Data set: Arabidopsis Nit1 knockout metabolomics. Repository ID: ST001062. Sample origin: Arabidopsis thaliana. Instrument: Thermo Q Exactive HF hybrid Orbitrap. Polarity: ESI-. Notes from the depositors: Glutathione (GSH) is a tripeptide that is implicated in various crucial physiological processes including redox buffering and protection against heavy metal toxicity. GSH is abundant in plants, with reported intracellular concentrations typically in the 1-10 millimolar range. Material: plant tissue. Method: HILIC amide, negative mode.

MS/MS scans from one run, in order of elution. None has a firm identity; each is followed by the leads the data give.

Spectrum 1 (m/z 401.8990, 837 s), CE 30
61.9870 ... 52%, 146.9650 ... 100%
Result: Probably not a sample metabolite as such: salt cluster ion, N5O15Na4-. Confidence 0.97.

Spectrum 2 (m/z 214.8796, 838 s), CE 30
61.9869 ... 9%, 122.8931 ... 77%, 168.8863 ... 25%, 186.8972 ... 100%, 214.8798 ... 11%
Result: Reads as inorganic or metal-containing ion. Confidence 0.80.

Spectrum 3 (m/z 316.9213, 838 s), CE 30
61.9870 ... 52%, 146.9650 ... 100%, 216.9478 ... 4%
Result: Probably not a sample metabolite as such: salt cluster ion, N4O12Na3-. A better scan would help confirm this. Confidence 0.91.

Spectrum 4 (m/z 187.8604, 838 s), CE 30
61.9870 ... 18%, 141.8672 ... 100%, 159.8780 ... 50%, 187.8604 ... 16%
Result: Reads as inorganic or metal-containing ion. Confidence 0.80.

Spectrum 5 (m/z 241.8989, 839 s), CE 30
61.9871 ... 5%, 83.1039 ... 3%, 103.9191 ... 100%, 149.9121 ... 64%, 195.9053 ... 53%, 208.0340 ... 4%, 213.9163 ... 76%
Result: Reads as inorganic or metal-containing ion. Confidence 0.80.

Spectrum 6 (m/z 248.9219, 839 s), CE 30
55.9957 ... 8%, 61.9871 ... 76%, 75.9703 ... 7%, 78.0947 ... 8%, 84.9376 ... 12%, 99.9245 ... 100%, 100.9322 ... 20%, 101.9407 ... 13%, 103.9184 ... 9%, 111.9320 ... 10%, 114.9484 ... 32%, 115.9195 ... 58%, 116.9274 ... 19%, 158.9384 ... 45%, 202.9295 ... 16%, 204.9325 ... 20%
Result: Reads as inorganic or metal-containing ion. Confidence 0.80.

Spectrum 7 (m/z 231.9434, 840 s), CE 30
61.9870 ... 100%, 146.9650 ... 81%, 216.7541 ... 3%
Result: Reads as inorganic or metal-containing ion. Confidence 0.80.

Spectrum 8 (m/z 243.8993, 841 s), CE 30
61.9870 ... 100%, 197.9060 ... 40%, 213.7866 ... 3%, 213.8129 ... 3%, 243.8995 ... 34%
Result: Reads as inorganic or metal-containing ion. A better scan would help confirm this. Confidence 0.78.

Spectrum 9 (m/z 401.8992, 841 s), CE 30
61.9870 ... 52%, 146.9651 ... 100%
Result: Probably not a sample metabolite as such: salt cluster ion, N5O15Na4-. Confidence 0.97.

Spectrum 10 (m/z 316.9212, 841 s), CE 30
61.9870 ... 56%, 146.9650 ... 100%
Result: Probably not a sample metabolite as such: salt cluster ion, N4O12Na3-. A better scan would help confirm this. Confidence 0.90.

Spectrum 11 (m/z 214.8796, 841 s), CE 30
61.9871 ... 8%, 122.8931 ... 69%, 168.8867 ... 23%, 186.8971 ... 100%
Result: Reads as inorganic or metal-containing ion. Confidence 0.80.

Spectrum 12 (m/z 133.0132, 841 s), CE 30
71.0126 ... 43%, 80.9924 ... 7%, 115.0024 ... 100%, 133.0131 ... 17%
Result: Peaks explained: 115.0024 C4H3O4-, 71.0126 C3H3O2-. Tentative composition C4H5O5-. Confidence 0.55.

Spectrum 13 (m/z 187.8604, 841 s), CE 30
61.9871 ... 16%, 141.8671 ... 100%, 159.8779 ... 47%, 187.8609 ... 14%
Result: Reads as inorganic or metal-containing ion. Confidence 0.80.

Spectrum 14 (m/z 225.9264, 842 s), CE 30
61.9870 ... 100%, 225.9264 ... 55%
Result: Reads as inorganic or metal-containing ion. Confidence 0.65.

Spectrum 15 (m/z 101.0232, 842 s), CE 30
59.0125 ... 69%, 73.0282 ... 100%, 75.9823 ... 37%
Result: Assigned ions: 73.0282 C3H5O2-, 59.0125 C2H3O2-. Tentative composition C4H5O3-. Confidence 0.90. The spectrum may be mixed.
